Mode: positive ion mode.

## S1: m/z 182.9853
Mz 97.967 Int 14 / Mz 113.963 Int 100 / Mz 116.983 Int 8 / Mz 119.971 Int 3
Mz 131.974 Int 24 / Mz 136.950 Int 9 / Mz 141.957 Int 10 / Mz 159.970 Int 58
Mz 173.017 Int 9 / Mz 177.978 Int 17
Likely inorganic or metal-containing ion. Elutes at 763 s.

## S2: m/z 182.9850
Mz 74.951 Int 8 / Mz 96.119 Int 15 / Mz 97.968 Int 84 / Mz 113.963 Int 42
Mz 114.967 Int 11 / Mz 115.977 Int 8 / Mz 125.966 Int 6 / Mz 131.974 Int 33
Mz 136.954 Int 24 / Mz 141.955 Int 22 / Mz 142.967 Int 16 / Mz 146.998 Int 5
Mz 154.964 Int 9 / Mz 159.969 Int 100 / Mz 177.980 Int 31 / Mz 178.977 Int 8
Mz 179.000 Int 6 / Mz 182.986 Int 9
Likely inorganic or metal-containing ion. Elutes at 765 s.

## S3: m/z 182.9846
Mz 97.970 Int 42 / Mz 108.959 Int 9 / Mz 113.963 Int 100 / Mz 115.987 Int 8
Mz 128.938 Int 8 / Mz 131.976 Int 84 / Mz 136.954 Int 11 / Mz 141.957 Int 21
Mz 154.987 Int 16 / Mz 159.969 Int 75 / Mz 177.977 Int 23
Likely inorganic or metal-containing ion. Elutes at 766 s.

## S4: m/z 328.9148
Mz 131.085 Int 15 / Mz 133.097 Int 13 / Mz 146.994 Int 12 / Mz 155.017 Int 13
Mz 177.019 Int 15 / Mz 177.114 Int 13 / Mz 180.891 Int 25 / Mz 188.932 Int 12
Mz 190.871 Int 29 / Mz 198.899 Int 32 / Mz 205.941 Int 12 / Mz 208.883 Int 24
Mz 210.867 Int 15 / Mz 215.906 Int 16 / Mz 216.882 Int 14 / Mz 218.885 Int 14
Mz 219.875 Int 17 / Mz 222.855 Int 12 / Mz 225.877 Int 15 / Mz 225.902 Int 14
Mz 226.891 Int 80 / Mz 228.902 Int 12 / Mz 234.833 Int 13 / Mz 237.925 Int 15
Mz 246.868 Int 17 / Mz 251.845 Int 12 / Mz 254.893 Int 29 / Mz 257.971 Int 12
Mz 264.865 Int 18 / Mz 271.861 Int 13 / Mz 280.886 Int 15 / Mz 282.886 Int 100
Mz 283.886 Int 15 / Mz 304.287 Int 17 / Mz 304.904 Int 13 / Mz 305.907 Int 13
Likely inorganic or metal-containing ion. A better scan would help confirm this. Elutes at 767 s.

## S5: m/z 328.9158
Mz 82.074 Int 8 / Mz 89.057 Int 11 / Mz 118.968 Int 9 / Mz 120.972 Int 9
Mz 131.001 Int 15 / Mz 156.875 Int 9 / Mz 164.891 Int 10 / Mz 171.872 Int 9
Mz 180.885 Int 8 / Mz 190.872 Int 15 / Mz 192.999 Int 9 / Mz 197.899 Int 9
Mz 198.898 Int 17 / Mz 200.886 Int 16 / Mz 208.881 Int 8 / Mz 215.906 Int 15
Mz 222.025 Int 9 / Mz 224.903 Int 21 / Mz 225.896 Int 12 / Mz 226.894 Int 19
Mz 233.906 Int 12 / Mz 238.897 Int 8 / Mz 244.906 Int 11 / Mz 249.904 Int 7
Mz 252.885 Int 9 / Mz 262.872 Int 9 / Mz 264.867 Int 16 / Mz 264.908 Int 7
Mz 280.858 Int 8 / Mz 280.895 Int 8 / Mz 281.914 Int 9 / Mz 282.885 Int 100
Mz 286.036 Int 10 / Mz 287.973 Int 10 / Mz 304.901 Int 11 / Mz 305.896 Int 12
Likely inorganic or metal-containing ion. A better scan would help confirm this. Elutes at 767 s.

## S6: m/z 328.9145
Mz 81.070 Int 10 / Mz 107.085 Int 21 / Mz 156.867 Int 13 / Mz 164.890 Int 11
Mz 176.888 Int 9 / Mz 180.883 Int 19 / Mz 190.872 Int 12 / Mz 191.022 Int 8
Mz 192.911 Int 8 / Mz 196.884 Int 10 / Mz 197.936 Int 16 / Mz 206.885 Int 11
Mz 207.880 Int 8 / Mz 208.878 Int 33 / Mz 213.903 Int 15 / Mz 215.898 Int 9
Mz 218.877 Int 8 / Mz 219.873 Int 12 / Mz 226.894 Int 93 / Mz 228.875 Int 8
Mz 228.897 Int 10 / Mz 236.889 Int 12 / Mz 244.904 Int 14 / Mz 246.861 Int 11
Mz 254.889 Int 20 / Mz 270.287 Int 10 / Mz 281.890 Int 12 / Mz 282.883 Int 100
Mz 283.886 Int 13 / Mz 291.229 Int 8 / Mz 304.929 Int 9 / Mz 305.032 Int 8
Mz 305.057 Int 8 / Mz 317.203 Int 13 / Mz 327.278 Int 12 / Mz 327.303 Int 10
Likely inorganic or metal-containing ion. A better scan would help confirm this. Elutes at 768 s.

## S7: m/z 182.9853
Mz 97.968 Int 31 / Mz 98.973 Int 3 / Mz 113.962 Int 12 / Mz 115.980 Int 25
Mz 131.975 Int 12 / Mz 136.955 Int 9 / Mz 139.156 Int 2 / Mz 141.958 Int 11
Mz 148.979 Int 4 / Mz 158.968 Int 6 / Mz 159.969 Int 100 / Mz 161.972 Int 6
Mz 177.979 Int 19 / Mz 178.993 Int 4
Likely inorganic or metal-containing ion. Elutes at 768 s.

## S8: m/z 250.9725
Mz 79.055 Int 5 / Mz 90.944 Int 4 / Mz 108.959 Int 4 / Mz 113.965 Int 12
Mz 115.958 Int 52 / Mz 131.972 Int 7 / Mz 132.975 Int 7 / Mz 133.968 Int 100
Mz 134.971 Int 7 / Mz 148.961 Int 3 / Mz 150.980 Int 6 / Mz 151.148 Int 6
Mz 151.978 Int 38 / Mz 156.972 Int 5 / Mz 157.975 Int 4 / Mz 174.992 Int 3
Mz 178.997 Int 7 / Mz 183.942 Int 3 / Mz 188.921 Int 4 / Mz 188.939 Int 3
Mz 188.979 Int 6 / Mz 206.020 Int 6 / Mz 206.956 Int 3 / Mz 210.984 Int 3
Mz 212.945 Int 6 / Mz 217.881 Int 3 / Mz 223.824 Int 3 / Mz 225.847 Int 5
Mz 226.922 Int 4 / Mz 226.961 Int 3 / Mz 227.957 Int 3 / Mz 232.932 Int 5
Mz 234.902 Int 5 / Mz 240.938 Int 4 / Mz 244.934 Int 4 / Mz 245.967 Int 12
Likely inorganic or metal-containing ion. Elutes at 770 s.

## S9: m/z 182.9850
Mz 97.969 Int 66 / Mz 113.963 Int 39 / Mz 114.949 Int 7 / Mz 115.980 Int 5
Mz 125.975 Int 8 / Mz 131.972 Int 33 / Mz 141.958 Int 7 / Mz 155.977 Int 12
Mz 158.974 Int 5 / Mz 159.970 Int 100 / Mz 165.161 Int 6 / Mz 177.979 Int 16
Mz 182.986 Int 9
Likely inorganic or metal-containing ion. Elutes at 770 s.

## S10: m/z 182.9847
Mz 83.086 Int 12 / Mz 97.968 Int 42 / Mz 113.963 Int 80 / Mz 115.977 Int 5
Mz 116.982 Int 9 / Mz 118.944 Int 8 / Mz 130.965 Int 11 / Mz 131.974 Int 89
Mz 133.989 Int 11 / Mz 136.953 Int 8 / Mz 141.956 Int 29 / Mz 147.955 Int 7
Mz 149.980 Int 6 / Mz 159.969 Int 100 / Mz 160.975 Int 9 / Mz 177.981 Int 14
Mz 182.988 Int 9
Likely inorganic or metal-containing ion. Elutes at 771 s.

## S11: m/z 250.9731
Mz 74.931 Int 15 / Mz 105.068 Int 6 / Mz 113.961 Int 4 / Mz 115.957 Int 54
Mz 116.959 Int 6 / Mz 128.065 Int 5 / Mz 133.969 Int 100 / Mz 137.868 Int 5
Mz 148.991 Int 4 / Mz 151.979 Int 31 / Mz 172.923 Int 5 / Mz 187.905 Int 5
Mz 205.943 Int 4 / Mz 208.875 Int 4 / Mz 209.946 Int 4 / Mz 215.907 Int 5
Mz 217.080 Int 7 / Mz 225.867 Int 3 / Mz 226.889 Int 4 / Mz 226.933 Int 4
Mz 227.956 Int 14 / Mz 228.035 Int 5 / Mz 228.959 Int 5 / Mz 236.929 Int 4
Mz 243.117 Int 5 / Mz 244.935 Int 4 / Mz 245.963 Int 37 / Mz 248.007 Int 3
Likely inorganic or metal-containing ion. Elutes at 771 s.

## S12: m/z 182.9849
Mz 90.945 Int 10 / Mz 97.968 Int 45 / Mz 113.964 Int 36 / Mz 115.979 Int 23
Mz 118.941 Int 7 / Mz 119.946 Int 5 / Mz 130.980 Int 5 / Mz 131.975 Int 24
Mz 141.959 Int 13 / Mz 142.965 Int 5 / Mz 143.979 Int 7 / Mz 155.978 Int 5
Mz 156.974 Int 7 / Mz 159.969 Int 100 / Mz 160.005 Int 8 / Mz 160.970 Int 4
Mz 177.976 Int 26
Likely inorganic or metal-containing ion. Elutes at 772 s.

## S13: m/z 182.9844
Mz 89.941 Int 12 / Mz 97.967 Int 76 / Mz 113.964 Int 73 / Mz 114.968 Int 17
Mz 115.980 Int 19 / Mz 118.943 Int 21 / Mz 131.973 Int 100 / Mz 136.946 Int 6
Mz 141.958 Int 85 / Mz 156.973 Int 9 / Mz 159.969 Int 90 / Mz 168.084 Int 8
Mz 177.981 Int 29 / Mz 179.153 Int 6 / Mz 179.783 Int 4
Likely inorganic or metal-containing ion. Elutes at 773 s.

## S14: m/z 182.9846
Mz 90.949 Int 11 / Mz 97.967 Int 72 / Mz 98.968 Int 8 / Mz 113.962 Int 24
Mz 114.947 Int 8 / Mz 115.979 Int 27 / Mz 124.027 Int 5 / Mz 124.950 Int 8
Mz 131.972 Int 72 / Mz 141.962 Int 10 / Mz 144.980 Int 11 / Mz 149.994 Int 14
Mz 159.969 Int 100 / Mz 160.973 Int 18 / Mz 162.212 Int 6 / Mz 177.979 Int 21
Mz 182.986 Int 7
Likely inorganic or metal-containing ion. Elutes at 775 s.

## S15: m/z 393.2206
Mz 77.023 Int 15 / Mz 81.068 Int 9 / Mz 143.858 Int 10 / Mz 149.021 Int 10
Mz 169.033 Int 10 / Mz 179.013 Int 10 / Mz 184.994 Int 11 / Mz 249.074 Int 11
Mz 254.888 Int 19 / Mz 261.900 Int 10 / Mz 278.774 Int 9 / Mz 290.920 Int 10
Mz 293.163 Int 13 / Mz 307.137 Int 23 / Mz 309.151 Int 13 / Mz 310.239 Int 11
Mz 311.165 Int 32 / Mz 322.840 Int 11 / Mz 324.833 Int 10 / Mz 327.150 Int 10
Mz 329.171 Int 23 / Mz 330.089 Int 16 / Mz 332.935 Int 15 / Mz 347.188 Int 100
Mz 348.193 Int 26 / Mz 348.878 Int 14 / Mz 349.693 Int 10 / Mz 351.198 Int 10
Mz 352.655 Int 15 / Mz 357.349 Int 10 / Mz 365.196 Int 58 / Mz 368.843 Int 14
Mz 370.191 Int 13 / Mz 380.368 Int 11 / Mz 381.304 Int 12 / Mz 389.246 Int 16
Low-mass fragments fit 77.023 C2H5O3+. Elutes at 775 s.

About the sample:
Sample origin: Homo sapiens
Instrument: maXis
Sample metadata: material: feces (swab extract); extract: 90% ethanol
Study: AMG 500 09202016
